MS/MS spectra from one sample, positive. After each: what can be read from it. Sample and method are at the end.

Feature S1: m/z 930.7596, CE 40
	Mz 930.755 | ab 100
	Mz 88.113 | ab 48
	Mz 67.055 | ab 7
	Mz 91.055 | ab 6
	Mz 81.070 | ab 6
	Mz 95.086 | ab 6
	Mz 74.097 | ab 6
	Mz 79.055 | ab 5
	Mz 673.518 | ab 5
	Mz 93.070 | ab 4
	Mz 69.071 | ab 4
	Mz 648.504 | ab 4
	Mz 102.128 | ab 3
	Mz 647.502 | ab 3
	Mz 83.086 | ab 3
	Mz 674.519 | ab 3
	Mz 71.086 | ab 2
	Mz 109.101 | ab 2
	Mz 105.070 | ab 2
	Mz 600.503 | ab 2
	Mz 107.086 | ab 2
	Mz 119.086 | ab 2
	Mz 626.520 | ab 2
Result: Tentative composition C59H102NaO6+. What was isolated is the M+1 isotope of that ion. The spectrum may be mixed. Retention time: 16.0 min.

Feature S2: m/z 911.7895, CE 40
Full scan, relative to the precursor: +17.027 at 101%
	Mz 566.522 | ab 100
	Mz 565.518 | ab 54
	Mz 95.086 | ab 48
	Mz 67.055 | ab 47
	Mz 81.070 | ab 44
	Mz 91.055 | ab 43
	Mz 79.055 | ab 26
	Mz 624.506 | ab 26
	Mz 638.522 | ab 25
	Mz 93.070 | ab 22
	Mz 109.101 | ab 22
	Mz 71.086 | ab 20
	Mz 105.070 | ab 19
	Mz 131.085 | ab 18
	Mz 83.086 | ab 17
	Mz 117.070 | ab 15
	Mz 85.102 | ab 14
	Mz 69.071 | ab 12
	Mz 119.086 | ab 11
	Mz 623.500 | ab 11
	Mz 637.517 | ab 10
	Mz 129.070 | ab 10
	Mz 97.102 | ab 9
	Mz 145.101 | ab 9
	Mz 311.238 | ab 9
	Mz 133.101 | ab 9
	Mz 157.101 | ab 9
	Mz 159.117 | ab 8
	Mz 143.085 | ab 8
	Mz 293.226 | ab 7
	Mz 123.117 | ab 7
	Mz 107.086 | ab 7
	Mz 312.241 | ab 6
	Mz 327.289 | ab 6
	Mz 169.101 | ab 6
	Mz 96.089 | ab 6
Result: Ion formula C58H104NO6+; adduct and structure open. Class: Glycerolipids. What was isolated is the M+1 isotope of that ion. Estimated probability 0.98. Retention time: 16.0 min.

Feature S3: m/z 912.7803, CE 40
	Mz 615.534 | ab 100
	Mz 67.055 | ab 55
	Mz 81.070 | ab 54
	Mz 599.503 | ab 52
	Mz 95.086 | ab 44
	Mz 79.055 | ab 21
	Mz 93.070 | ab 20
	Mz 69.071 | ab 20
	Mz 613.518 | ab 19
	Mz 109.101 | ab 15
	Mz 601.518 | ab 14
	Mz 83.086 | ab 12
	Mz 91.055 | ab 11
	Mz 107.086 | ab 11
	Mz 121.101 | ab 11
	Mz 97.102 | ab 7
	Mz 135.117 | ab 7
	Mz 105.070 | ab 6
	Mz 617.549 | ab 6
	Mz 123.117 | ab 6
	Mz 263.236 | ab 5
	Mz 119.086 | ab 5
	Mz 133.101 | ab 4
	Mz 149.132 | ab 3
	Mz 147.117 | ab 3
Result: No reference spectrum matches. Formula: undetermined. By mass alone: 135.117 C10H15+, 123.117 C9H15+, 121.101 C9H13+, 119.086 C9H11+, 109.101 C8H13+, 107.086 C8H11+, 105.070 C8H9+, 97.102 C7H13+, 95.086 C7H11+, 93.070 C7H9+, 91.055 C7H7+, 83.086 C6H11+, 81.070 C6H9+, 79.055 C6H7+, 69.071 C5H9+, 67.055 C5H7+. The spectrum may be mixed. Retention time: 16.0 min.

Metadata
Sample origin: Mus musculus
Mass spectrometer: Thermo Q Exactive Plus Orbitrap
Sample: treatment: sham surgery (control); material: heart; time: 3 days post-surgery; method: positive ion mode, reversed phase C18; genotype: Fgf21 floxed control (wild type); timepoint: 3 Days
Project: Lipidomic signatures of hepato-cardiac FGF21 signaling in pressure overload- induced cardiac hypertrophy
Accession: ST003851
